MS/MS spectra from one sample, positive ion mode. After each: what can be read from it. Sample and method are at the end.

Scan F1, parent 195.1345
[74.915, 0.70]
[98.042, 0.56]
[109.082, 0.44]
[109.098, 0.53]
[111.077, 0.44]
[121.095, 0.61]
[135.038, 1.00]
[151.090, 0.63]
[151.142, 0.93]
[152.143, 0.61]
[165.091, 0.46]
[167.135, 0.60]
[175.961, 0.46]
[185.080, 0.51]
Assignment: No confident match or formula. It comes off at 3.7 min.

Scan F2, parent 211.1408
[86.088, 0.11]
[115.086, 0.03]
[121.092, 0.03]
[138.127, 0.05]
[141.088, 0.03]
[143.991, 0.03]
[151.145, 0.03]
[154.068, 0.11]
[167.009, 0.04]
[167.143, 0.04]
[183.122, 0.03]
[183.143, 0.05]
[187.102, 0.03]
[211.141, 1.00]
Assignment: Small ions: 115.086 C5H11N2O+. It comes off at 4.3 min.

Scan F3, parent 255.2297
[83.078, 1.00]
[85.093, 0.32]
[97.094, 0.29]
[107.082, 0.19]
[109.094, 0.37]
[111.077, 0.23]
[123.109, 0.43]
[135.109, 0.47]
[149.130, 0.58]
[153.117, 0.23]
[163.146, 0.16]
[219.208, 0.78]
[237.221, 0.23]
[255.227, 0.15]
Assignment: Composition C16H31O2+; not identified further. This scan alone may not settle the call. Some main peaks are unassigned, so the spectrum may be mixed. It comes off at 4.6 min.

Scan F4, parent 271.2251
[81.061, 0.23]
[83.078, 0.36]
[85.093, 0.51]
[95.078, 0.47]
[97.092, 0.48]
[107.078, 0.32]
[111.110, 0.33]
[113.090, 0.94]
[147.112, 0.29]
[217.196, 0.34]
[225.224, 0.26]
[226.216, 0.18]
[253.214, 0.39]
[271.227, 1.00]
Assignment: Precursor loses H2O to 253.214. It comes off at 4.8 min.

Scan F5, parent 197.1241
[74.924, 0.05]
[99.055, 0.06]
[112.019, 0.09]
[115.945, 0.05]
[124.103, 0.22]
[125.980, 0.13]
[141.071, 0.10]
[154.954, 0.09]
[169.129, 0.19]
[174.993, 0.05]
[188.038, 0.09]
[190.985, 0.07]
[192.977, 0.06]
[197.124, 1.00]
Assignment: Precursor loses CO to 169.129. It comes off at 12.5 min.

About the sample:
Study organism: Homo sapiens
Instrument: maXis
Study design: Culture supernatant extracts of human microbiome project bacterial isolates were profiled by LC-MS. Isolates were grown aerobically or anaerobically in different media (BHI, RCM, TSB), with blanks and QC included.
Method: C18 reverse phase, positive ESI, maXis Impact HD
Setting: aerobic
Strain: Escherichia coli MS 115-1
Medium: tryptic soy broth
Material: culture supernatant
Extract: SPE, 100% methanol elution
Project: HMP cultures full set
Repository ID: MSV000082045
